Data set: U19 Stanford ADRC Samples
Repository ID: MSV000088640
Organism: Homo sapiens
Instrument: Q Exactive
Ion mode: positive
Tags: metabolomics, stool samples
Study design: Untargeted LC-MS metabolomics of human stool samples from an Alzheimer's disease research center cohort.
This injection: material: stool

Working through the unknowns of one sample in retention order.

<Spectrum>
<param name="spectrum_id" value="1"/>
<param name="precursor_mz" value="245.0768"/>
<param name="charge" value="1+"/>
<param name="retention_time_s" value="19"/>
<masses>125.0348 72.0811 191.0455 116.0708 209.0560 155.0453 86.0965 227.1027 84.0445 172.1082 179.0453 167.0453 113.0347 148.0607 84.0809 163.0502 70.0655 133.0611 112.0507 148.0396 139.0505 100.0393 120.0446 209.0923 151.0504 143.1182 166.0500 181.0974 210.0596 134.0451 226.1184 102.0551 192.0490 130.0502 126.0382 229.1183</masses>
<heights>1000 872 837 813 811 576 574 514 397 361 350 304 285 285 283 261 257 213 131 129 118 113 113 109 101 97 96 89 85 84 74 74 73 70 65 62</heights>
<ion>"C5H5N2O2+ loss of C4H8O4" "C4H10N+ loss of C5H3NO6" "C9H7N2O3+ loss of 3 H2O" "C5H10NO2+ loss of C4H3NO4" "C9H9N2O4+ loss of 2 H2O" "C6H7N2O3+ loss of C3H6O3" "" "" "C4H6NO+ loss of C5H7NO5" "" "C8H7N2O3+ loss of CH6O3" "C7H7N2O3+ loss of C2H6O3" "C4H5N2O2+ loss of C5H8O4" "C5H10NO4+ loss of C4H3NO2" "C5H10N+ loss of C4H3NO6" "C8H7N2O2+ loss of CH6O4" "C4H8N+ loss of C5H5NO6" "C4H9N2O3+ loss of C5H4O3" "" "C8H6NO2+ loss of CH7NO4" "C6H7N2O2+ loss of C3H6O4" "C4H6NO2+ loss of C5H7NO4" "C7H6NO+ loss of C2H7NO5" "" "C7H7N2O2+ loss of C2H6O4" "" "C8H8NO3+ loss of CH5NO3" "" "" "C4H8NO4+ loss of C5H5NO2" "" "C4H8NO2+ loss of C5H5NO4" "" "C5H8NO3+ loss of C4H5NO3" "" ""</ion>
</Spectrum>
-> Likely Pseudouridine, O=c1[nH]cc(C2OC(CO)C(O)C2O)c(=O)[nH]1 or a close isomer (C9H12N2O6, [M+H]+). Estimated probability 0.81.
Candidates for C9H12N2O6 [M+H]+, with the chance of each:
Pseudouridine, O=c1[nH]cc(C2OC(CO)C(O)C2O)c(=O)[nH]1 (46%)
5-(3,4,5-trihydroxyoxan-2-yl)-1H-pyrimidine-2,4-dione, O=c1[nH]cc(C2OCC(O)C(O)C2O)c(=O)[nH]1 (14%)
O=c1[nH]c(=O)c(C2NC(CO)C(O)C2O)co1 (8%)
O=C1N=NC=C1C1OC(CO)C(O)C(O)C1O (7%)
O=C1C=NC(C2OC(CO)C(O)C2O)C(=O)N1 (7%)
none of these (18%)

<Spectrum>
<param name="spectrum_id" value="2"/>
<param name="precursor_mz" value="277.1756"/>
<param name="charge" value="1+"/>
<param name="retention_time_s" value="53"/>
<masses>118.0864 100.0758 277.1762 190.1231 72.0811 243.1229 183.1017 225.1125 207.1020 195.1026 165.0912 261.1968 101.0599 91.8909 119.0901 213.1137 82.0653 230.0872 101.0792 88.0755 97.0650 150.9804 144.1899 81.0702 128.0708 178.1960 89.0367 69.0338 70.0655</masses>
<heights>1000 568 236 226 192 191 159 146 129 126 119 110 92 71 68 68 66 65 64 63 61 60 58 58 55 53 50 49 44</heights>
<ion>"C5H12NO2+ loss of C7H13NO3" "C5H10NO+ loss of C7H15NO4" "C12H25N2O5+ (precursor)" "" "C4H10N+" "" "C10H15O3+ loss of C2H10N2O2" "" "" "C11H15O3+ loss of CH10N2O2" "C10H13O2+ loss of C2H12N2O3" "" "C5H9O2+ loss of C7H16N2O3" "" "" "" "C5H8N+ loss of C7H17NO5" "" "" "C4H10NO+ loss of C8H15NO4" "C6H9O+ loss of C6H16N2O4" "" "" "C6H9+ loss of C6H16N2O5" "C6H10NO2+ loss of C6H15NO3" "" "" "C4H5O+" "C4H8N+"</ion>
</Spectrum>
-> Best ion formula, uncertain: C12H25N2O5+. Class: Carboxylic acids and derivatives. Estimated probability 0.57.

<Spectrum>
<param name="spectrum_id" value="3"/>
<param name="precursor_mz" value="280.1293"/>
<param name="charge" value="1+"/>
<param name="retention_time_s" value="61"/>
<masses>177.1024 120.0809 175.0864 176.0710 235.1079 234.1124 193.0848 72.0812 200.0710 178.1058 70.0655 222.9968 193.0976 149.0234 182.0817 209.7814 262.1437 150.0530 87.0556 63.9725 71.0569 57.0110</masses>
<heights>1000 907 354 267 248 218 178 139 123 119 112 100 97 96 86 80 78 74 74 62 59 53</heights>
<ion>"C10H13N2O+ loss of C3H5NO3" "C8H10N+ loss of C5H8N2O4" "C10H11N2O+ loss of C3H7NO3" "C10H10NO2+ loss of C3H8N2O2" "C12H15N2O3+ loss of CH3NO" "" "C9H11N3O2+•" "C4H10N+" "C12H10NO2+ loss of CH8N2O2" "" "C4H8N+" "" "C10H13N2O2+ loss of C3H5NO2" "C8H5O3+ loss of C5H13N3O" "C9H12NO3+ loss of C4H6N2O" "" "" "" "C3H7N2O+ loss of C10H11NO3" "" "" ""</ion>
</Spectrum>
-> [M+H]+ of C13H17N3O4; a weak lead is asparaginyl-phenylalanine, NC(=O)CC(N)C(=O)NC(Cc1ccccc1)C(=O)O or something close to it. Class: Carboxylic acids and derivatives. This scan alone may not settle the call. Estimated probability 0.68.
Candidates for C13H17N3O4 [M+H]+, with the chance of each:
asparaginyl-phenylalanine, NC(=O)CC(N)C(=O)NC(Cc1ccccc1)C(=O)O (68%)
none of these (32%)
